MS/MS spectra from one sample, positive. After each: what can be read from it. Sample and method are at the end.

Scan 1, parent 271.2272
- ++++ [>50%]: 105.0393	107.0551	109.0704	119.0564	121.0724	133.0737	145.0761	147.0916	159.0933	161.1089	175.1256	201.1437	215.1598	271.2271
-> No annotation. RT 7.6 min.

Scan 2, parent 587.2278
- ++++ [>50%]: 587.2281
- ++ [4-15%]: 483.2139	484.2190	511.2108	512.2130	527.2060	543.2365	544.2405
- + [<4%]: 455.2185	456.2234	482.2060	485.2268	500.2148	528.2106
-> Mass differences fit CO2 to 543.2365, C2H4O2 to 527.2060. Tentative formulas, best first: C26H39N2O11S+, score 0.15. RT 7.6 min.

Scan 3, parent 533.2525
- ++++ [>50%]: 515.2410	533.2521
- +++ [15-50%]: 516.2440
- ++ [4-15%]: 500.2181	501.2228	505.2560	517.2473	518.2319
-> Mass differences fit H2O to 515.2410, CO to 505.2560. RT 7.7 min.

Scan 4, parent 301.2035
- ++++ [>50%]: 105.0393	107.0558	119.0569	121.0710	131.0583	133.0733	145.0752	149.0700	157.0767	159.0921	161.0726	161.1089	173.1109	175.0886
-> Fragments with one fitting formula: 159.0921 C10H11N2+. Possible markers: 159.0921 (tryptophan immonium). RT 7.8 min.

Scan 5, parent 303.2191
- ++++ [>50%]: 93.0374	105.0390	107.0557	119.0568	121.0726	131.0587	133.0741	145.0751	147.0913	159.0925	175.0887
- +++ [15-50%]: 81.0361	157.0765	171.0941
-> Fragments with one fitting formula: 157.0765 C10H9N2+. RT 7.8 min.

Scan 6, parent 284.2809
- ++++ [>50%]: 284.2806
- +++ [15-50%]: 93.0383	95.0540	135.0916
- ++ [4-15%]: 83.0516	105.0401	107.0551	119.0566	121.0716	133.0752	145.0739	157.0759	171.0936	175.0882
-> No annotation. RT 7.8 min.

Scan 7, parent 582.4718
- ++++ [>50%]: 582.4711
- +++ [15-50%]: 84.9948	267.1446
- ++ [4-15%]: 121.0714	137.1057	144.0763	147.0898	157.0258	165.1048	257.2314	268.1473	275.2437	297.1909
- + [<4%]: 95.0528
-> Fragments with one fitting formula: 144.0763 C5H10N3O2+. RT 8.1 min.

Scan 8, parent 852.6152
- ++++ [>50%]: 667.6048 [C45H79O3+]	668.6058
- +++ [15-50%]: 184.0518	669.6117
- ++ [4-15%]: 127.1197	428.3063	849.7253
-> Best ion formula, uncertain: C48H87NO9P+. RT 8.1 min.

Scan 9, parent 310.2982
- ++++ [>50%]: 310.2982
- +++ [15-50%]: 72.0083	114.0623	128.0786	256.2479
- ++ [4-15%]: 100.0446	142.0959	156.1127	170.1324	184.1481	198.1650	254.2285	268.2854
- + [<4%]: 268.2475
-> Fragments with one fitting formula: 72.0083 C2H2NO2+. RT 8.2 min.

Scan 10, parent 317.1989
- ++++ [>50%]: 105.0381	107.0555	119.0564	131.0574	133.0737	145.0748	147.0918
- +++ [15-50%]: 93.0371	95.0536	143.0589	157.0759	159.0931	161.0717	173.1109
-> Fragments with one fitting formula: 157.0759 C10H9N2+. RT 8.3 min.

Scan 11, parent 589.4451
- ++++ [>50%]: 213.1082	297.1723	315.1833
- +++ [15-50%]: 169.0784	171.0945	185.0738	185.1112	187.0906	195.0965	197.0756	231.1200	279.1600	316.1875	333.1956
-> Unknown. RT 8.6 min.

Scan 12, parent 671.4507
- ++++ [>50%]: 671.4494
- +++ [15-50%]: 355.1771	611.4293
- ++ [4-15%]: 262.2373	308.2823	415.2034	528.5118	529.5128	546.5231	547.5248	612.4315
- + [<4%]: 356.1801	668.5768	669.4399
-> Mass differences fit C2H4O2 to 611.4293. RT 8.7 min.

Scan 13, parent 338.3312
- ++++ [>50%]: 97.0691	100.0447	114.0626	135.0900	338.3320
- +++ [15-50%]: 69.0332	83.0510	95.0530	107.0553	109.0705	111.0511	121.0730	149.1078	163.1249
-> Fragments with one fitting formula: 69.0332 C4H5O+. RT 8.8 min.

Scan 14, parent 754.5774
- ++++ [>50%]: 613.5554 [C41H73O3+]
- +++ [15-50%]: 184.0520	361.2647	614.5608
- ++ [4-15%]: 133.0759	307.2862	330.2711	349.1880	359.2472	362.2654	392.2853	615.5569	751.6027	752.6032
-> Best ion formula, uncertain: C43H81NO7P+. RT 8.9 min.

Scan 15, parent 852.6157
- ++++ [>50%]: 667.6030 [C45H79O3+]	668.6053
- +++ [15-50%]: 184.0517	665.5844	687.4826
- ++ [4-15%]: 85.0674	99.0860	128.1164	425.2991	428.3061	666.5906	669.6144	849.7177	850.7257
-> Best ion formula, uncertain: C48H87NO9P+. RT 8.9 min.

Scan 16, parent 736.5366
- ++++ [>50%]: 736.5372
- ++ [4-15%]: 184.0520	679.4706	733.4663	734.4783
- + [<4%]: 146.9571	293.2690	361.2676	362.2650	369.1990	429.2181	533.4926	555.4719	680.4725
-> Best ion formula, uncertain: C40H75NNaO9+. Another ion of the same compound would help confirm this. RT 9.0 min.

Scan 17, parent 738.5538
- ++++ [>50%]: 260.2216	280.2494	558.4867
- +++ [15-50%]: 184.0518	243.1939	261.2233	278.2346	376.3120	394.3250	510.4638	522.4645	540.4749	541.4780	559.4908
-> Unassigned. RT 9.1 min.

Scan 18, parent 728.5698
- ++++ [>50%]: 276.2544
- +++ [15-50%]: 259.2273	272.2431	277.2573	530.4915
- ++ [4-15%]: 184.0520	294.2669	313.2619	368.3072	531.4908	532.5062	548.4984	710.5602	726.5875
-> Best ion formula, uncertain: C41H78NO9+. This scan alone may not settle the call. RT 9.3 min.

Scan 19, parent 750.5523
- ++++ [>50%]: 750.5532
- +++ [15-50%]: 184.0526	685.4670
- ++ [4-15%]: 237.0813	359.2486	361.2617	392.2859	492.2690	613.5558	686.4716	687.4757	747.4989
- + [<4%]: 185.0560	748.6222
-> Best ion formula, uncertain: C41H77NNaO9+. Another ion of the same compound would help confirm this. RT 9.3 min.

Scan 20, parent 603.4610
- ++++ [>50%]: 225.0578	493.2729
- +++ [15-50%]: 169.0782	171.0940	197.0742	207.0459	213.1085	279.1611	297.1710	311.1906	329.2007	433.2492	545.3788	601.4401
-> Unknown. RT 9.3 min.

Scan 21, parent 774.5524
- ++++ [>50%]: 774.5527 [precursor]
- ++ [4-15%]: 184.0514 [C12H8O2+•]
- + [<4%]: 185.0544	346.2619	494.3053	612.4985	613.4980	771.5196	772.5145	772.6234
-> Likely the lipid HexCer 37:4;O3 (C43H77NO9, [M+Na]+). This scan alone may not settle the call. RT 9.3 min.

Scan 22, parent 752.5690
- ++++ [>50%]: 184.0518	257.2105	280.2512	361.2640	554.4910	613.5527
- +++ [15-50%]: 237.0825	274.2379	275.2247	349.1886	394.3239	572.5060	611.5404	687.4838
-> Best ion formula, uncertain: C43H78NO9+. RT 9.4 min.

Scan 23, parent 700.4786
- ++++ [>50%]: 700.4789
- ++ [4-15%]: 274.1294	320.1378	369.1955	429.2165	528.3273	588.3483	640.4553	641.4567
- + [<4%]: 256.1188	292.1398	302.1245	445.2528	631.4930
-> Best ion formula, uncertain: C41H66NO8+. This scan alone may not settle the call. RT 9.5 min.

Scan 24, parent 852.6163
- ++++ [>50%]: 667.6033 [C45H79O3+]	668.6053
- +++ [15-50%]: 184.0516	669.6061	850.7338
- ++ [4-15%]: 85.0684	99.0852	128.1181	415.3153	546.1862	576.1894	665.5843	687.4868	849.7208
-> Best ion formula, uncertain: C48H87NO9P+. RT 9.6 min.

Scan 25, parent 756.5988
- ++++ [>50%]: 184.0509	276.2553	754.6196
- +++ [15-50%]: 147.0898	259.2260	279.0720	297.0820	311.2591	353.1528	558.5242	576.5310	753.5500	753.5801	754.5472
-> Best ion formula, uncertain: C43H82NO9+. This scan alone may not settle the call. RT 9.9 min.

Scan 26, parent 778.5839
- ++++ [>50%]: 184.0521 [C12H8O2+•]	778.5838 [precursor]
- +++ [15-50%]: 639.5358 [C42H71O4+]	775.5370	776.5466	776.6557
- ++ [4-15%]: 224.1838	353.2959	355.0552	383.3665 [C28H47+]	640.5438	650.5421	775.6255	776.6039
-> Best ion formula, uncertain: C43H81NNaO9+. Another ion of the same compound would help confirm this. RT 9.9 min.

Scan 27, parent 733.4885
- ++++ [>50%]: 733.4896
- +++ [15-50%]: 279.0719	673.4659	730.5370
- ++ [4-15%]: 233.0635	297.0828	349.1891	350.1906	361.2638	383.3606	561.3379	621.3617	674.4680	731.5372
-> Mass differences fit C2H4O2 to 673.4659. RT 9.9 min.

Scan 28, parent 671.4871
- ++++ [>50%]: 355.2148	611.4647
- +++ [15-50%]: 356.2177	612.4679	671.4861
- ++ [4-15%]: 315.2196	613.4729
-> Best ion formula, uncertain: C39H68NaO7+. RT 10.0 min.

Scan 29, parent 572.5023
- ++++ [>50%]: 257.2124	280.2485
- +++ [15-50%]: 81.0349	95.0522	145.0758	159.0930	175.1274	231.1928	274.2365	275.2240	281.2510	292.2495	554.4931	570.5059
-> Fragments with one fitting formula: 145.0758 C9H9N2+. RT 10.1 min.

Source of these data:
Organism: Sarcophyton trocheliophorum
Instrument: maXis
Setting: Short Drop-Off
Method: C18 reverse phase, ESI positive, maXis
Extract: dichloromethane-methanol (1:1)
Latitude and longitude as deposited: 7.27 N, 134.53 E
Material: soft coral crude extract
Title: Sarcophyton coral samples from Palau
